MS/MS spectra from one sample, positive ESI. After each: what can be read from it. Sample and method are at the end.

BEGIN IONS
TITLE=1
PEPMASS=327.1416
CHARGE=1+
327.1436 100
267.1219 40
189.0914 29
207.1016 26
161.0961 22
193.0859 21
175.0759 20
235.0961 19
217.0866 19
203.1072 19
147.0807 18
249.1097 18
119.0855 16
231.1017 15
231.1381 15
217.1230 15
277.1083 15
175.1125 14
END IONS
Likely calcium adduct ion: CaC14H27N2O2S+. Confidence 0.51. Observed at 427 s.

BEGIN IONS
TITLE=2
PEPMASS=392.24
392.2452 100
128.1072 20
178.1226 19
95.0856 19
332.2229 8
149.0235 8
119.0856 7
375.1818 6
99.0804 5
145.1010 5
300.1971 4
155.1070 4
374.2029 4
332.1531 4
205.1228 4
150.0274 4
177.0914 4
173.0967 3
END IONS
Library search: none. No confident formula. Low-mass fragments fit 155.1070 C9H15O2+, 128.1072 C7H14NO+, 119.0856 C9H11+, 99.0804 C6H11O+, 95.0856 C7H11+. Observed at 441 s.

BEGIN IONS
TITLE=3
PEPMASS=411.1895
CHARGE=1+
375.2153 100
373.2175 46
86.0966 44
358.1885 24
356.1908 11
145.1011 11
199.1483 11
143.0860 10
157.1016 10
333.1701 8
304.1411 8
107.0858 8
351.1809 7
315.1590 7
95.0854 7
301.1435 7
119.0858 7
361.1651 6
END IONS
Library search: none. No confident formula. Low-mass fragments fit 143.0860 C11H11+, 119.0858 C9H11+, 107.0858 C8H11+, 95.0854 C7H11+, 86.0966 C5H12N+. Possible markers: 86.0966 (leucine or isoleucine immonium). Observed at 470 s.

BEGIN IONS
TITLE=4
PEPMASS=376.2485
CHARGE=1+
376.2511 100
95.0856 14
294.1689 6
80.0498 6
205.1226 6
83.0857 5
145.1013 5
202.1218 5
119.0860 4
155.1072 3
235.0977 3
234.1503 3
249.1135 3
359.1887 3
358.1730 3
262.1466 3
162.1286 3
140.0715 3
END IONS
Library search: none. No confident formula. Low-mass fragments fit 162.1286 C11H16N+, 155.1072 C9H15O2+, 140.0715 C7H10NO2+, 119.0860 C9H11+, 95.0856 C7H11+, 83.0857 C6H11+, 80.0498 C5H6N+. Observed at 488 s.

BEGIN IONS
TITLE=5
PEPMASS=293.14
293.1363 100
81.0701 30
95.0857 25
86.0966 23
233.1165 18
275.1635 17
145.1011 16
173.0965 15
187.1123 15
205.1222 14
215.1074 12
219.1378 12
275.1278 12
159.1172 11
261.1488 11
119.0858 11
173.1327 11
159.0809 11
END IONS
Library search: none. No confident formula. Low-mass fragments fit 173.1327 C13H17+, 159.1172 C12H15+, 119.0858 C9H11+, 95.0857 C7H11+, 86.0966 C5H12N+, 81.0701 C6H9+. Possible markers: 86.0966 (leucine or isoleucine immonium). Observed at 493 s.

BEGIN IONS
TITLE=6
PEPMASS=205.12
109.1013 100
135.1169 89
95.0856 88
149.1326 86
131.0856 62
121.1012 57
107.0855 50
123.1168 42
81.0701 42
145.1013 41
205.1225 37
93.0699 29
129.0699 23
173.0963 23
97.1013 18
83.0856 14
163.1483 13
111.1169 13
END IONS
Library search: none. No confident formula. Low-mass fragments fit 149.1326 C11H17+, 135.1169 C10H15+, 131.0856 C10H11+, 129.0699 C10H9+, 123.1168 C9H15+, 121.1012 C9H13+, 111.1169 C8H15+, 109.1013 C8H13+, 107.0855 C8H11+, 97.1013 C7H13+, 95.0856 C7H11+, 93.0699 C7H9+, 83.0856 C6H11+, 81.0701 C6H9+. Observed at 503 s.

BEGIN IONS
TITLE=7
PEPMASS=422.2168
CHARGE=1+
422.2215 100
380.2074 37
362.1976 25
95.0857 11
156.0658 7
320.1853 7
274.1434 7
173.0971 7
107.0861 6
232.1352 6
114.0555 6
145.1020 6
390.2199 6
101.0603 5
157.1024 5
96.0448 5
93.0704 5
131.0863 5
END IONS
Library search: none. No confident formula. Low-mass fragments fit 156.0658 C7H10NO3+, 131.0863 C10H11+, 114.0555 C5H8NO2+, 107.0861 C8H11+, 101.0603 C5H9O2+, 96.0448 C5H6NO+, 95.0857 C7H11+, 93.0704 C7H9+. Observed at 511 s.

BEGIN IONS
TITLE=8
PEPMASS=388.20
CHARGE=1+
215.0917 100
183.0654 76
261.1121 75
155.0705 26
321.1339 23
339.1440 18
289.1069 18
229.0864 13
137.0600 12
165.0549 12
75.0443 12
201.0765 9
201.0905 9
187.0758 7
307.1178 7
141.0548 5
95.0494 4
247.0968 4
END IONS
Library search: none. No confident formula. Low-mass fragments fit 155.0705 C8H11O3+, 75.0443 C3H7O2+. Observed at 519 s.

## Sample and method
Source given for the study: environmental samples
Acquired on: Q Exactive
Preparation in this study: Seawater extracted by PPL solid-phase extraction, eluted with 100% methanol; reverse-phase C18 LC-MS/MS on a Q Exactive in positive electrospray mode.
This injection: extract: PPL solid-phase extraction, methanol elution; latitude and longitude as deposited: 34.85 N, 121.45 W; material: seawater dissolved organic matter; method: C18 reverse phase, positive ESI, Q Exactive
Dataset: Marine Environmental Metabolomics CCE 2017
